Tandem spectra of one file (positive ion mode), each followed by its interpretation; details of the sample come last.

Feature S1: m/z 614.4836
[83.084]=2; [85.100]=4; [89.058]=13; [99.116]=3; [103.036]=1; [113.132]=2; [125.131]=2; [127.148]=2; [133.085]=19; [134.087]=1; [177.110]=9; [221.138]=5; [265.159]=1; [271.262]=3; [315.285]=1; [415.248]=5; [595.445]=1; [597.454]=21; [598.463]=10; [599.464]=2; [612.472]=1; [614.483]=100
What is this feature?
[M+NH4]+ of C31H64O10; a weak lead is CCCCCCCCCCCCCOCCOCCOCCOCCOCCOCCOCCOCCOCCO or something close to it. Class: Organooxygen compounds. Estimated probability 0.51. RT 388 s.
Assigned peaks: 83.084 C6H11+ | 89.058 C4H9O2+ | 99.116 C7H15+ | 113.132 C8H17+ | 125.131 C9H17+ | 127.148 C9H19+ | 133.085 C6H13O3+ | 177.110 C8H17O4+ | 221.138 C10H21O5+ | 271.262 C17H35O2+ | 597.454 C31H65O10+ (NH3 lost) | 614.483 C31H68NO10+ precursor
Possible structures for C31H64O10 [M+NH4]+ (probability): CCCCCCCCCCCCCOCCOCCOCCOCCOCCOCCOCCOCCOCCO (0.37) | CC(C)CCCCCCCCCCOCCOCCOCCOCCOCCOCCOCCOCCOCCO (0.06) | CCCCCCCCCCC(C)COCCOCCOCCOCCOCCOCCOCCOCCOCCO (0.04) | not listed (0.53)

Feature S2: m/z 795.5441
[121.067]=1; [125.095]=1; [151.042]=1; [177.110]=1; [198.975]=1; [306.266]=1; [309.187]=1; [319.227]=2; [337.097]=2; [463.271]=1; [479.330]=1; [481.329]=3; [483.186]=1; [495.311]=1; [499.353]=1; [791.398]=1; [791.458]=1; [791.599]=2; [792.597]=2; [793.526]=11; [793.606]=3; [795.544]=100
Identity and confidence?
Ion formula probably C39H80NaO14+. Another ion of the same compound would help confirm this. RT 380 s.

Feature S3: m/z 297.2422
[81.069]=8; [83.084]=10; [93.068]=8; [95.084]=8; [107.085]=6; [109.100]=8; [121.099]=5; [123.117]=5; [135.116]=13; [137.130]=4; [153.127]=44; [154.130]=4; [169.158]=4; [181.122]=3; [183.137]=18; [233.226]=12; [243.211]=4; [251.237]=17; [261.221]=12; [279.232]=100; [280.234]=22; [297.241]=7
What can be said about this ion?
Likely formula C18H32O3 ([M+H]+, ion C18H33O3+). RT 379 s.

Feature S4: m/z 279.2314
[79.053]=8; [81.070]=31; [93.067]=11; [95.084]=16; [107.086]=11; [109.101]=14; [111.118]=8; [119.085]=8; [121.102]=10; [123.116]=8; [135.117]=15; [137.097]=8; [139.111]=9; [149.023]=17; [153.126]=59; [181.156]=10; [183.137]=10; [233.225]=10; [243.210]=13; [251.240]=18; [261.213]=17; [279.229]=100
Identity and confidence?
The ion is C18H31O2+. Estimated probability 1.00. RT 378 s.
Assigned peaks: 79.053 C6H7+ | 81.070 C6H9+ | 95.084 C7H11+ | 109.101 C8H13+ | 119.085 C9H11+ | 123.116 C9H15+ | 135.117 C10H15+ | 139.111 C9H15O+ | 153.126 C10H17O+ | 183.137 C11H19O2+ (C7H12 lost) | 233.225 C17H29+ (CH2O2 lost) | 243.210 C18H27+ (2 H2O lost) | 279.229 C18H31O2+ precursor

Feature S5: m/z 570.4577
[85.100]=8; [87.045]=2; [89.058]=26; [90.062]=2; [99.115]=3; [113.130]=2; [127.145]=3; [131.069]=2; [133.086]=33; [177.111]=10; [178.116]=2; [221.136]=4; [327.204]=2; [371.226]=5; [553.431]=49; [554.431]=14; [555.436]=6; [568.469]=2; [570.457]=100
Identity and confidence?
Ion formula probably C29H64NO9+. The call may need more than this one scan. RT 389 s.

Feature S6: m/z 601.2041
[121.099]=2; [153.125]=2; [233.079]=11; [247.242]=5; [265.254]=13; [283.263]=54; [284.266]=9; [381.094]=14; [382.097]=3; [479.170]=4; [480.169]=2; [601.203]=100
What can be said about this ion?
Ion formula probably C32H34NaO10+. This scan alone may not settle the call. RT 382 s.

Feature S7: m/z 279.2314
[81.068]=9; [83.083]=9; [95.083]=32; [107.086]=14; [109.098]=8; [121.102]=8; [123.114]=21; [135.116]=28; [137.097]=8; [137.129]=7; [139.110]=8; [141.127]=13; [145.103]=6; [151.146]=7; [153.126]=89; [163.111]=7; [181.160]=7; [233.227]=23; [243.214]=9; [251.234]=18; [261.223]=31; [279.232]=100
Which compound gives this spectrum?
Low-mass fragments fit 163.111 C11H15O+, 135.116 C10H15+. RT 380 s.

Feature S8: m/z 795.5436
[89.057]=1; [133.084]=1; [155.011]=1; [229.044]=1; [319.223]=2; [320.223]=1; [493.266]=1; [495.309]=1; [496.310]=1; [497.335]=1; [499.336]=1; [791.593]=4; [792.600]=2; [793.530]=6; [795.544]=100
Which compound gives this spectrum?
The ion is C39H80NaO14+. Another ion of the same compound would help confirm this. RT 383 s.

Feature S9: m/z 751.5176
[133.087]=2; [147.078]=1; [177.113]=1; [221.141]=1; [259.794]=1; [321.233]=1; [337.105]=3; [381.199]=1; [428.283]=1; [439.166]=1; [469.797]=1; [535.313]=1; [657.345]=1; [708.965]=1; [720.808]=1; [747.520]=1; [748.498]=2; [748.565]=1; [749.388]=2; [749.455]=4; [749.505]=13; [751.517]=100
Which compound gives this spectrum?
Ion formula probably C37H76NaO13+. Another ion of the same compound would help confirm this. RT 381 s.

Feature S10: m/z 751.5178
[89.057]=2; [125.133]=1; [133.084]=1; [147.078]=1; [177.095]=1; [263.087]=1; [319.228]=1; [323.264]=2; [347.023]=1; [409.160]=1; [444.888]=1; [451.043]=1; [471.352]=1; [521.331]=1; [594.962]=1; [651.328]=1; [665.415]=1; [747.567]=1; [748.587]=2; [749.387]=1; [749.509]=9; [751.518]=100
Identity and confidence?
The ion is C37H76NaO13+. Another ion of the same compound would help confirm this. RT 382 s.

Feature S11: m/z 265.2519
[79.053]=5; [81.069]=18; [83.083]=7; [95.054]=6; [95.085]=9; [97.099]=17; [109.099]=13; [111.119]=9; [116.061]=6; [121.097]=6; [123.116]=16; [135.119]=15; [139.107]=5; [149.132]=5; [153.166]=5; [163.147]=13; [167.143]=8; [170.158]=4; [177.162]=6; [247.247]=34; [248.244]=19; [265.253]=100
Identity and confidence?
Low-mass fragments fit 167.143 C11H19O+, 163.147 C12H19+, 149.132 C11H17+, 123.116 C9H15+, 95.085 C7H11+, 81.069 C6H9+, 79.053 C6H7+. RT 383 s.

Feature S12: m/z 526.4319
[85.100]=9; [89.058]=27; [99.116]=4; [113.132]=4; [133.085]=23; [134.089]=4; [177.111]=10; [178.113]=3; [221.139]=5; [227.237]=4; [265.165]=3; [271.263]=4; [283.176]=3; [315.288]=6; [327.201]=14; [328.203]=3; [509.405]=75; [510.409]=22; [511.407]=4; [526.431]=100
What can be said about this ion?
Likely formula C27H56O8 ([M+NH4]+, ion C27H60NO8+). RT 391 s.

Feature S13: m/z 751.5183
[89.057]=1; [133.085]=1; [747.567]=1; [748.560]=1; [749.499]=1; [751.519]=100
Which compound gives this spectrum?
Ion formula probably C37H76NaO13+. Another ion of the same compound would help confirm this. RT 387 s.

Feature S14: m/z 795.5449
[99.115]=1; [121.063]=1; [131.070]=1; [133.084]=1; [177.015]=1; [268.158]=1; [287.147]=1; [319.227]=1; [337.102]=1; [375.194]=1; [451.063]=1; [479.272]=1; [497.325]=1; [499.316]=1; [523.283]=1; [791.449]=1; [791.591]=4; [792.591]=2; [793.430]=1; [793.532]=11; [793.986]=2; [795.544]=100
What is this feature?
Ion formula probably C39H80NaO14+. Another ion of the same compound would help confirm this. RT 381 s.

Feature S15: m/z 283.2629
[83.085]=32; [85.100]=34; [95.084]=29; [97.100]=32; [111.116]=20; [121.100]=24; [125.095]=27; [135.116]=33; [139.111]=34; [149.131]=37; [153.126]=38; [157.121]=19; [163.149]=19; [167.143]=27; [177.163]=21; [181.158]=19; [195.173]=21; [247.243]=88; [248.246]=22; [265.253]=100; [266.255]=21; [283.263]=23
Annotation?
The ion is C18H35O2+. Estimated probability 1.00. RT 382 s.
Assigned peaks: 83.085 C6H11+ | 85.100 C6H13+ | 111.116 C8H15+ | 121.100 C9H13+ | 125.095 C8H13O+ | 135.116 C10H15+ | 139.111 C9H15O+ | 149.131 C11H17+ | 153.126 C10H17O+ | 157.121 C9H17O2+ | 167.143 C11H19O+ | 181.158 C12H21O+ | 195.173 C13H23O+ (C5H12O lost) | 283.263 C18H35O2+ precursor

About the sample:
Organism or sample type: Homo sapiens
Acquired on: maXis
Study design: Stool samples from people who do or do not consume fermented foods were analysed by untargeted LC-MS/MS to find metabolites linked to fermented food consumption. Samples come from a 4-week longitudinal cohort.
Run details: material: feces
Study: Danone fermentation study
